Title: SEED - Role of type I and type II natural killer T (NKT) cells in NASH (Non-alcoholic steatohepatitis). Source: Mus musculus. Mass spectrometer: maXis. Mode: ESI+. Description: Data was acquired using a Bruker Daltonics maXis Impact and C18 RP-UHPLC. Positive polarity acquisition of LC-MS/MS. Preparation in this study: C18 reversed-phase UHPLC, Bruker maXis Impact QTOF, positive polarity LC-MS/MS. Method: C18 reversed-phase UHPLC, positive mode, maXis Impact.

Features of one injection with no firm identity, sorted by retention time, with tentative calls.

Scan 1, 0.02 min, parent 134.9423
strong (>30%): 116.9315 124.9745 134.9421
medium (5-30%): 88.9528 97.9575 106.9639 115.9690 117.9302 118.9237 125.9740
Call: Reads as inorganic or metal-containing ion. Estimated probability 0.80.

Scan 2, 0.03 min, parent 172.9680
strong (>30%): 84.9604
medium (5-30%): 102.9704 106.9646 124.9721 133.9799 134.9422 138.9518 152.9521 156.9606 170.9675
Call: Reads as inorganic or metal-containing ion. Estimated probability 0.80.

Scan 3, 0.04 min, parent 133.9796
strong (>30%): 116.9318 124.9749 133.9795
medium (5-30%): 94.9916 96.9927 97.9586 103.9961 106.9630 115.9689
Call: Reads as inorganic or metal-containing ion. Estimated probability 0.80.

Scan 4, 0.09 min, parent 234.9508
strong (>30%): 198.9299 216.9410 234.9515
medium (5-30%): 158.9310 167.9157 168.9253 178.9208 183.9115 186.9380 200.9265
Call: Reads as inorganic or metal-containing ion. Estimated probability 0.80.

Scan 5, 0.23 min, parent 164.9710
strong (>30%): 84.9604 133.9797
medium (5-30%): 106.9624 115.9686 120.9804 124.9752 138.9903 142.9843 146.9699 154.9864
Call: Reads as inorganic or metal-containing ion. Estimated probability 0.80.

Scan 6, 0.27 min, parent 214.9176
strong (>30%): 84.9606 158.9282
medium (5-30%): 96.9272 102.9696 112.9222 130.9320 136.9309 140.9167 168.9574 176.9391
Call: Reads as inorganic or metal-containing ion. Estimated probability 0.80.

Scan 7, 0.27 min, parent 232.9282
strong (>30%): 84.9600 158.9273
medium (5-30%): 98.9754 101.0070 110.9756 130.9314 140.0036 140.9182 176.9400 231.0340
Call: Reads as inorganic or metal-containing ion. Estimated probability 0.80.

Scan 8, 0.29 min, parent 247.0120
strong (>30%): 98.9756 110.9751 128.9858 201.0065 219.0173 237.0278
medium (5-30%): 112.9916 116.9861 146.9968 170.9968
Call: Probably not a sample metabolite as such: calcium adduct ion, CaC7H11O7+. Estimated probability 0.86.
